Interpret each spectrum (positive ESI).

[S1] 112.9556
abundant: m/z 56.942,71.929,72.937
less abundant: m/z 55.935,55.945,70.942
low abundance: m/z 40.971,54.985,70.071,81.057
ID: Likely inorganic or metal-containing ion.

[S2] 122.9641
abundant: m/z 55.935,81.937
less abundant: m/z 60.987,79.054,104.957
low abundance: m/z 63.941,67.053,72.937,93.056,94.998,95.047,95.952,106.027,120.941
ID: Likely inorganic or metal-containing ion.

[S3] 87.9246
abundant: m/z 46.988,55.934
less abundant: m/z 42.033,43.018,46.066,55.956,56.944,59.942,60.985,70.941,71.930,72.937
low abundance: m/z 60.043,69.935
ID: Likely inorganic or metal-containing ion.

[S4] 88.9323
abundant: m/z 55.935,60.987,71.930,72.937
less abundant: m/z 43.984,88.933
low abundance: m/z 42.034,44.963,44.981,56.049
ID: Likely inorganic or metal-containing ion.

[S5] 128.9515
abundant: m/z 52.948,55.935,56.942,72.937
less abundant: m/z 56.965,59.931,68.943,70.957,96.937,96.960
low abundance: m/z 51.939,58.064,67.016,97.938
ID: Likely inorganic or metal-containing ion.

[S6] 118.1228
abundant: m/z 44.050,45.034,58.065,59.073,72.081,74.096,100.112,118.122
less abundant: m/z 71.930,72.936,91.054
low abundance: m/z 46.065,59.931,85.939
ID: Likely N,N-Diethylethanolamine, CCN(CC)CCO (C6H15NO, [M+H]+). Likely class: Organonitrogen compounds.
Assigned peaks: 118.122 = precursor | 100.112 = C6H14N+ (loss of H2O) | 74.096 = C4H12N+ (loss of C2H4O) | 72.081 = C4H10N+ (loss of C2H6O) | 58.065 = C3H8N+ (loss of C3H8O) | 46.065 = C2H8N+ (loss of C4H8O) | 45.034 = C2H5O+ (loss of C4H11N) | 44.050 = C2H6N+ (loss of C4H10O)
Ranked candidates for C6H15NO [M+H]+: 0.80 N,N-Diethylethanolamine, CCN(CC)CCO | 0.20 none of these

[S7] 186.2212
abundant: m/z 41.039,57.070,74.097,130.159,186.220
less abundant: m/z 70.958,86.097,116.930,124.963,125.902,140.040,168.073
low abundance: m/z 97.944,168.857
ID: Best ion formula, uncertain: C12H28N+. The call may need more than this one scan.
Assigned peaks: 186.220 = precursor | 130.159 = C8H20N+ (loss of C4H8) | 86.097 = C5H12N+ | 74.097 = C4H12N+ | 57.070 = C4H9+ | 41.039 = C3H5+

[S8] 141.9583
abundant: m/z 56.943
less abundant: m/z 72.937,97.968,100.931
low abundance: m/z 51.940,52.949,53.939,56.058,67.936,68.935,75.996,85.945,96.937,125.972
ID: Likely inorganic or metal-containing ion.

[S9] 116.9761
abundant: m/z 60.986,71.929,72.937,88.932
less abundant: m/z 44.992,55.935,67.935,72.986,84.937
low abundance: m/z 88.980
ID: Likely inorganic or metal-containing ion.

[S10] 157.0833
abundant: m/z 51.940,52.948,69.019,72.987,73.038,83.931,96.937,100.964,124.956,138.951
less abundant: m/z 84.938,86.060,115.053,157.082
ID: Likely inorganic or metal-containing ion.

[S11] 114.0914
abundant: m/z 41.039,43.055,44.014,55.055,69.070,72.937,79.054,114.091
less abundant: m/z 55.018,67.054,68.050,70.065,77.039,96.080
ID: Best structure, with high confidence: Caprolactam, OC1=NCCCCC1 (C6H11NO, [M+H]+). Likely class: Lactams.
Assigned peaks: 114.091 = precursor | 96.080 = C6H10N+ (loss of H2O) | 79.054 = C6H7+ (loss of H2O + NH3) | 70.065 = C4H8N+ (loss of C2H4O) | 69.070 = C5H9+ (loss of CH3NO) | 68.050 = C4H6N+ (loss of C2H6O) | 67.054 = C5H7+ (loss of CH5NO) | 55.055 = C4H7+ (loss of C2H5NO) | 55.018 = C3H3O+ (loss of C3H9N) | 44.014 = CH2NO+ (loss of C5H10) | 43.055 = C3H7+ (loss of C3H5NO) | 41.039 = C3H5+ (loss of C3H7NO)
Ranked candidates for C6H11NO [M+H]+: 0.93 Caprolactam, OC1=NCCCCC1 | 0.07 none of these

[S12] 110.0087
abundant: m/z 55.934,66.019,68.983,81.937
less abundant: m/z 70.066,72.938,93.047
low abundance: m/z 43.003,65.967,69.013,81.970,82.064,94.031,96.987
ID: Likely inorganic or metal-containing ion.

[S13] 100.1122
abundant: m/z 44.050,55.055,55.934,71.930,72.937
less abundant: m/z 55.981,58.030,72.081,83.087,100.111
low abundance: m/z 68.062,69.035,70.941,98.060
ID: Ion C6H14N+, likely [M+H]+ of C6H13N; structure open.

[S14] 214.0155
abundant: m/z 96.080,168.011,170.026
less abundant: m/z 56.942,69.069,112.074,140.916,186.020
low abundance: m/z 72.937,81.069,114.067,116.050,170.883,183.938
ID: Precursor loses CO to 186.020, CO2 to 170.026, CH2O2 to 168.011. Formula: undetermined. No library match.

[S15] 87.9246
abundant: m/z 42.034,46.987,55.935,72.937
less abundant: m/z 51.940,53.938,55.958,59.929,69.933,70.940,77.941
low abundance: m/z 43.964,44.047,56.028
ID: Likely inorganic or metal-containing ion.

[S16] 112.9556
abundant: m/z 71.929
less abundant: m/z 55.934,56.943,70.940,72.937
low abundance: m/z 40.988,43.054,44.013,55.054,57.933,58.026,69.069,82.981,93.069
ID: Likely inorganic or metal-containing ion.

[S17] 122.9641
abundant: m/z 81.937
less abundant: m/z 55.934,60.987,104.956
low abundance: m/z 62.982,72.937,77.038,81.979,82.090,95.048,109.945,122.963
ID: Likely inorganic or metal-containing ion.

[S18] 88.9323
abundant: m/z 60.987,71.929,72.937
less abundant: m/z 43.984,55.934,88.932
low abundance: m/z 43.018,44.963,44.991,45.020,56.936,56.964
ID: Likely inorganic or metal-containing ion.

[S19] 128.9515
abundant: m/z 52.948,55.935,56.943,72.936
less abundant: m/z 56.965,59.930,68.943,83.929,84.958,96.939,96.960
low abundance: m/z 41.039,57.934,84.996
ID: Likely inorganic or metal-containing ion.

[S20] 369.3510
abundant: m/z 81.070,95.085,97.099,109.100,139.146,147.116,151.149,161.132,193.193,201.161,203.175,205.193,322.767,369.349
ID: Candidate ion formulas, none certain: C27H45+, score 0.51. Under C27H45+: fragments: 161.132 C12H17+, 147.116 C11H15+, 109.100 C8H13+, 95.085 C7H11+, 81.070 C6H9+. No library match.

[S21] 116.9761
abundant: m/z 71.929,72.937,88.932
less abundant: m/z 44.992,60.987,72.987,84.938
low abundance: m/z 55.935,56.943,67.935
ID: Likely inorganic or metal-containing ion.

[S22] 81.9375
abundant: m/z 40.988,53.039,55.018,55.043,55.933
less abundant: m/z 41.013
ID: Formula: undetermined. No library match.

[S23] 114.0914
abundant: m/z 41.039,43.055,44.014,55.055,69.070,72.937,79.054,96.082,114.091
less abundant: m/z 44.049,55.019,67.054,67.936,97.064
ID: Best structure, with high confidence: Caprolactam, OC1=NCCCCC1 (C6H11NO, [M+H]+). Likely class: Lactams.
Assigned peaks: 114.091 = precursor | 97.064 = C6H9O+ (loss of NH3) | 79.054 = C6H7+ (loss of H2O + NH3) | 69.070 = C5H9+ (loss of CH3NO) | 67.054 = C5H7+ (loss of CH5NO) | 55.055 = C4H7+ (loss of C2H5NO) | 44.049 = C2H6N+ (loss of C4H6O) | 44.014 = CH2NO+ (loss of C5H10) | 43.055 = C3H7+ (loss of C3H5NO) | 41.039 = C3H5+ (loss of C3H7NO)
Ranked candidates for C6H11NO [M+H]+: 0.93 Caprolactam, OC1=NCCCCC1 | 0.07 none of these

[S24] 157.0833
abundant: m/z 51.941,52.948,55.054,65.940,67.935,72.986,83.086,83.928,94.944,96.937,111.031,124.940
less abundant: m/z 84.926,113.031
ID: Small ions: 55.054 C4H7+. Formula: undetermined. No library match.

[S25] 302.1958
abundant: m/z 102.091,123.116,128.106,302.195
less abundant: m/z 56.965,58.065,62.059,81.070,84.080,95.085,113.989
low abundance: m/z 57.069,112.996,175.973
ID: Tentatively CC1(C)CC(OC(=O)CCC(=O)O)CC(C)(C)N1CCO (C15H27NO5, [M+H]+).
Assigned peaks: 302.195 = precursor | 128.106 = C7H14NO+ | 123.116 = C9H15+ | 102.091 = C5H12NO+ | 95.085 = C7H11+ | 84.080 = C5H10N+ | 81.070 = C6H9+ | 62.059 = C2H8NO+ | 58.065 = C3H8N+ | 57.069 = C4H9+
Ranked candidates for C15H27NO5 [M+H]+: 0.61 CC1(C)CC(OC(=O)CCC(=O)O)CC(C)(C)N1CCO | 0.05 CC1(C)CC(O)CC(C)(C)N1CCOC(=O)CCC(=O)O | 0.04 CCON1C(C)(C)CC(OC(=O)CCC(=O)O)CC1(C)C | 0.03 CC(O)N1C(C)(C)CC(OC(=O)CCC(=O)O)CC1(C)C | 0.27 none of these

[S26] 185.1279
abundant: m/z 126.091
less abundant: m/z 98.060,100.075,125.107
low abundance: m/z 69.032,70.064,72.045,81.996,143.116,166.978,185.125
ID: Likely N-[3-(2-oxopyrrolidin-1-yl)propyl]acetamide, CC(=O)NCCCN1CCCC1=O (C9H16N2O2, [M+H]+). Likely class: Pyrrolidines.
Assigned peaks: 126.091 = C7H12NO+ (piece *CCCN1CCCC1=O) | 125.107 = C7H13N2+ (loss of C2H4O2) | 100.075 = C5H10NO+ (loss of C4H7NO) | 98.060 = C5H8NO+ (loss of C4H9NO) | 69.032 = C4H5O+
Ranked candidates for C9H16N2O2 [M+H]+: 0.77 N-[3-(2-oxopyrrolidin-1-yl)propyl]acetamide, CC(=O)NCCCN1CCCC1=O | 0.23 none of these

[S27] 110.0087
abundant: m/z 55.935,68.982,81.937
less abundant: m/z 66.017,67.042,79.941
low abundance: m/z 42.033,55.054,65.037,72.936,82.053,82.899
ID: Likely inorganic or metal-containing ion.

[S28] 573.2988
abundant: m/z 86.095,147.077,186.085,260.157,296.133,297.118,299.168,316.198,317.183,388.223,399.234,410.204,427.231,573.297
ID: Ion C23H41N8O9+, likely [M+H]+ of C23H40N8O9; structure open. Likely class: Polypeptides.
Assigned peaks: 573.297 = precursor | 316.198 = C13H26N5O4+ | 147.077 = C5H11N2O3+

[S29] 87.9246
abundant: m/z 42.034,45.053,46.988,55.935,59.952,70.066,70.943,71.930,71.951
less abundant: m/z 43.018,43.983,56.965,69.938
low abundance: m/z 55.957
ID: Likely inorganic or metal-containing ion.

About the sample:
Species: Homo sapiens
MS platform: 6545 Q-TOF LC/MS
Project: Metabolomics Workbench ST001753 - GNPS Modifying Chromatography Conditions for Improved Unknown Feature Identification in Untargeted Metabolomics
Keywords: GNPS
Accession: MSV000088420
